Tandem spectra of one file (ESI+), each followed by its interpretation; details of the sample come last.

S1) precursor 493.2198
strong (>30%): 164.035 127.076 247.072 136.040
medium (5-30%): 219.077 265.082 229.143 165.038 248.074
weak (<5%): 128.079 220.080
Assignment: Likely formula C24H32N2O9 ([M+H]+, ion C24H33N2O9+). Likely class: Benzene and substituted derivatives. (p = 0.98). RT 8.8 min.
Fragment ions: 127.076: C7H11O2+; 136.040: C7H6NO2+; 164.035: C8H6NO3+; 219.077: C11H11N2O3+; 229.143: C12H21O4+; 247.072: C12H11N2O4+; 265.082: C12H13N2O5+
Ranked candidates for C24H32N2O9 [M+H]+: CC=C(NC(=O)c1cccc(NC=O)c1O)C(=O)OC(C)C(OC(=O)C(C)CC)C(CC)C(=O)O: 0.21; Antimycin A5b, CCC1C(=O)OC(C)C(NC(=O)c2cccc(NC=O)c2O)C(=O)OC(C)C1OC(=O)CC(C)C: 0.04; something else: 0.75

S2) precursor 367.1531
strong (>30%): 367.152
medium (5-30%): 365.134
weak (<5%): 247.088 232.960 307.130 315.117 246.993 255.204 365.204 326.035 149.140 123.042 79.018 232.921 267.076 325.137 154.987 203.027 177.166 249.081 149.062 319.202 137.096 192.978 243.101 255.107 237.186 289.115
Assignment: Composition C20H24NaO5+; not identified further. This ion alone may not settle the call. RT 9.1 min.

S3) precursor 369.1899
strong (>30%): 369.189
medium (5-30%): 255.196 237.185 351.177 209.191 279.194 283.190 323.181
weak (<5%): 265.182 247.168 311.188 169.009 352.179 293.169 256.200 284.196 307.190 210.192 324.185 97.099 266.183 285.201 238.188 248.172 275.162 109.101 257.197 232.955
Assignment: Tentatively 3-Hydroxytetradecane-1,3,4-tricarboxylate, CCCCCCCCCCC(C(=O)O)C(O)(CCC(=O)O)C(=O)O or a related isomer (C17H30O7, [M+Na]+). Likely class: Carboxylic acids and derivatives. (p = 0.67). RT 8.7 min.
Fragment ions: 109.101: C8H13+; 209.191: C14H25O+; 255.196: C15H27O3+; 265.182: C16H25O3+; 275.162: C15H24NaO3+ loss of C2H6O4; 279.194: C15H28NaO3+ loss of C2H2O4; 307.190: C16H28NaO4+ loss of CH2O3; 311.188: C17H27O5+ loss of H3NaO2; 351.177: C17H28NaO6+ loss of H2O; 369.189: precursor
Ranked candidates for C17H30O7 [M+Na]+: 3-Hydroxytetradecane-1,3,4-tricarboxylate, CCCCCCCCCCC(C(=O)O)C(O)(CCC(=O)O)C(=O)O: 0.44; 2-hydroxytetradecane-1,2,3-tricarboxylic acid, CCCCCCCCCCCC(C(=O)O)C(O)(CC(=O)O)C(=O)O: 0.13; 2,3-dihydroxy-2-tridecanoylbutanedioic acid, CCCCCCCCCCCCC(=O)C(O)(C(=O)O)C(O)C(=O)O: 0.06; 2-hydroxy-2-(2-oxo-2-undecoxyethyl)butanedioic acid, CCCCCCCCCCCOC(=O)CC(O)(CC(=O)O)C(=O)O: 0.04; 1-dodecoxyethane-1,1,2-tricarboxylic acid, CCCCCCCCCCCCOC(CC(=O)O)(C(=O)O)C(=O)O: 0.03; something else: 0.30

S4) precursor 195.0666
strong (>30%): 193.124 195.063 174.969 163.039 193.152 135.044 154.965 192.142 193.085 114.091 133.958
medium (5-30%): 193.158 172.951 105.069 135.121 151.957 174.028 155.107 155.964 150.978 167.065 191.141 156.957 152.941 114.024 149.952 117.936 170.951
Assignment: Composition C10H11O4+; not identified further. May be an in-source fragment. RT 8.6 min.

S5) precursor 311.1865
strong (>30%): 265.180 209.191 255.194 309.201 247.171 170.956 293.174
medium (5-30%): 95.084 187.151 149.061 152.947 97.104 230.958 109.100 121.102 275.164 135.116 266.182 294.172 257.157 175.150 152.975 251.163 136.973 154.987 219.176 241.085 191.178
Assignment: Tentative composition C17H27O5+. This scan alone may not settle the call. RT 8.7 min.

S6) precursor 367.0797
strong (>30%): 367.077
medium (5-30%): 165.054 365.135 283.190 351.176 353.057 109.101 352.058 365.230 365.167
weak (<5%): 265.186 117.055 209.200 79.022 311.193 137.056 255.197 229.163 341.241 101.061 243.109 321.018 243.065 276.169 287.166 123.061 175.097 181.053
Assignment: Tentative composition C18H16NaO7+. RT 8.8 min.

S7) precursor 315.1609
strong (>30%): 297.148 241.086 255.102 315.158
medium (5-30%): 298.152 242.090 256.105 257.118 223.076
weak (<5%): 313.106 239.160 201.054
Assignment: [M+H]+ of C19H22O4; best candidate, uncertain: C=CC(C)(C)c1cc2cc3c(cc2oc1=O)OC(C(C)(C)O)C3. Likely class: Coumarins and derivatives. (p = 0.55). RT 8.9 min.
Fragment ions: 241.086: C15H13O3+ loss of C4H10O; 255.102: C16H15O3+ loss of C3H8O; 257.118: C16H17O3+ loss of C3H6O; 297.148: C19H21O3+ loss of H2O; 315.158: precursor
Ranked candidates for C19H22O4 [M+H]+: C=CC(C)(C)c1cc2cc3c(cc2oc1=O)OC(C(C)(C)O)C3: 0.55; C=CC(C)(C)c1cc2ccc3c(c2oc1=O)CC(C(C)(C)O)O3: 0.05; something else: 0.40

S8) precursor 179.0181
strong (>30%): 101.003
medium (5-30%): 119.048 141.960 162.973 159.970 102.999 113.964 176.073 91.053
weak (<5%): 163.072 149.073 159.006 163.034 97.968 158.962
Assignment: Composition C4H12NaO2S2+; not identified further. This scan alone may not settle the call. (p = 0.91). RT 9.0 min.
Fragment ions: 101.003: C2H6NaOS+ loss of C2H6OS

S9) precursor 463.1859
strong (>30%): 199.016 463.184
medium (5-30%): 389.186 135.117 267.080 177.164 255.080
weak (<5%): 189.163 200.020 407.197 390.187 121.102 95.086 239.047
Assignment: Tentative composition C23H33ClNaO6+. This ion alone may not settle the call. (p = 0.72). RT 9.2 min.
Fragment ions: 135.117: C10H15+; 177.164: C13H21+; 255.080: C13H16ClO3+; 267.080: C14H16ClO3+; 389.186: C21H31ClNaO3+ loss of C2H2O3; 407.197: C21H33ClNaO4+ loss of C2O2; 463.184: precursor

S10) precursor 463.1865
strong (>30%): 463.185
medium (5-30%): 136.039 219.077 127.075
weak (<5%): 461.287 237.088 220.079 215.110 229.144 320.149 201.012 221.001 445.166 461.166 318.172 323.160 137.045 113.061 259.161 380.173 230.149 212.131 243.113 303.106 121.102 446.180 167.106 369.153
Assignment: Tentative composition C23H33ClNaO6+. This ion alone may not settle the call. RT 8.7 min.

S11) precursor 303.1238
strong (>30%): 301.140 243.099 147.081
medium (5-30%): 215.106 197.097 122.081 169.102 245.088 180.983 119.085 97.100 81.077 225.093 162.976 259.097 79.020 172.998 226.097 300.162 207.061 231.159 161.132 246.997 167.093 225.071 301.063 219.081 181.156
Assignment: Tentative composition C17H19O5+. Some main peaks are unassigned, so the spectrum may be mixed. RT 8.9 min.

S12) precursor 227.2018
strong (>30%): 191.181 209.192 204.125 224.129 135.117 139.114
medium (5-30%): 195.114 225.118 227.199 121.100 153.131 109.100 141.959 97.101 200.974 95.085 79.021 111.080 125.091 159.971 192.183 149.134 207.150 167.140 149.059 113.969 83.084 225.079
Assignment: Composition C14H27O2+; not identified further. May be an in-source fragment. Some main peaks are unassigned, so the spectrum may be mixed. RT 8.7 min.

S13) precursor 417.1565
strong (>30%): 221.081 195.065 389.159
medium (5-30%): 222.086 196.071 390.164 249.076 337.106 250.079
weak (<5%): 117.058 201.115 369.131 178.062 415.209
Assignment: Tentative composition C22H25O8+. (p = 0.80). RT 9.0 min.
Fragment ions: 195.065: C10H11O4+; 221.081: C12H13O4+; 249.076: C13H13O5+; 337.106: C20H17O5+ loss of C2H8O3; 389.159: C21H25O7+ loss of CO

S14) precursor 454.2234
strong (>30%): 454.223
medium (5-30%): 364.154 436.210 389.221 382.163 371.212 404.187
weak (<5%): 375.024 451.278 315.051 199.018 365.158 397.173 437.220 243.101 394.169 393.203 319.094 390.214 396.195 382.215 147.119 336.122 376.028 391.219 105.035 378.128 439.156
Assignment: Tentative composition C26H32NO6+. This scan alone may not settle the call. RT 8.8 min.

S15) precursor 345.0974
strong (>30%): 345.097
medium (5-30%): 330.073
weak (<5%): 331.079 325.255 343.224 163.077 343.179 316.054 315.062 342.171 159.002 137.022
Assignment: Tentatively Pachypodol, COc1cc(O)c2c(=O)c(OC)c(-c3ccc(O)c(OC)c3)oc2c1 or a related isomer (C18H16O7, [M+H]+). Likely class: Flavonoids. This scan alone may not settle the call. (p = 0.52). RT 9.0 min.
Fragment ions: 330.073: C17H14O7+•; 345.097: precursor
Ranked candidates for C18H16O7 [M+H]+: Cirsilineol, COc1cc(-c2cc(=O)c3c(O)c(OC)c(OC)cc3o2)ccc1O: 0.11; Eupatorin, COc1ccc(-c2cc(=O)c3c(O)c(OC)c(OC)cc3o2)cc1O: 0.06; Pachypodol, COc1cc(O)c2c(=O)c(OC)c(-c3ccc(O)c(OC)c3)oc2c1: 0.06; Ayanin, COc1cc(O)c2c(=O)c(OC)c(-c3ccc(OC)c(O)c3)oc2c1: 0.05; santin, COc1ccc(-c2oc3cc(O)c(OC)c(O)c3c(=O)c2OC)cc1: 0.03; something else: 0.69

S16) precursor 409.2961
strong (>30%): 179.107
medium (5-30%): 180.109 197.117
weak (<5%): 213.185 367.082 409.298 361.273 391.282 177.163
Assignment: No formula scored well. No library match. RT 9.0 min.

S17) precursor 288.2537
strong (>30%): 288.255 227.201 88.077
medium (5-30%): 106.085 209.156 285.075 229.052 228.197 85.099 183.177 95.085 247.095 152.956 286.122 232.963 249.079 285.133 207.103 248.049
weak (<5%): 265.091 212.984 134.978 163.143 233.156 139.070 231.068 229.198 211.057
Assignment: Tentatively Lauryl diethanolamide, CCCCCCCCCCCC(=O)N(CCO)CCO or a related isomer (C16H33NO3, [M+H]+). Likely class: Fatty Acyls. (p = 0.58). RT 8.7 min.
Fragment ions: 88.077: C4H10NO+; 95.085: C7H11+; 227.201: C14H27O2+ loss of C2H7NO; 228.197: C13H26NO2+ loss of C3H8O; 288.255: precursor
Ranked candidates for C16H33NO3 [M+H]+: Lauryl diethanolamide, CCCCCCCCCCCC(=O)N(CCO)CCO: 0.58; something else: 0.42

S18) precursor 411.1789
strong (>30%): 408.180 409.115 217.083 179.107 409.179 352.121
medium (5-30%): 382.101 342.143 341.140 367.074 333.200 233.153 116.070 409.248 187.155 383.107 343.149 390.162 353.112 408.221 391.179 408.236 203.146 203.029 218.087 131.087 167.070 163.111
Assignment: Tentative composition C22H28NaO6+. Some main peaks are unassigned, so the spectrum may be mixed. RT 9.2 min.

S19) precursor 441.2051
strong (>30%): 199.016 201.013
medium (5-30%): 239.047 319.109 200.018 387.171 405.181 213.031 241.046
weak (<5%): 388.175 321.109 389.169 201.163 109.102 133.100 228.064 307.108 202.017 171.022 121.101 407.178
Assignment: Likely formula C23H33ClO6 ([M+H]+, ion C23H34ClO6+). (p = 0.87). RT 8.7 min.
Fragment ions: 199.016: C9H8ClO3+; 213.031: C10H10ClO3+; 239.047: C12H12ClO3+; 241.046: C8H14ClO6+; 321.109: C14H22ClO6+; 387.171: C23H28ClO3+ loss of 3 H2O; 405.181: C23H30ClO4+ loss of 2 H2O
Ranked candidates for C23H33ClO6 [M+H]+: CC(=CCc1c(O)c(Cl)c(C)c(C=O)c1O)CCC=C(C)C(O)CC(O)C(C)(C)O (in silico): 0.11; CC(=CCc1c(O)c(Cl)c(C)c(C=O)c1O)CCC=C(CO)CCC(O)C(C)(C)O (in silico): 0.05; something else: 0.84

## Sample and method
MS platform: Maxis II HD Bruker q-TOF
This injection: method: filtering window 7 Da; material: NIH natural products library plate 15
Dataset: Filtering window from 0.5 to 10 Da - NIH natural products plate 15
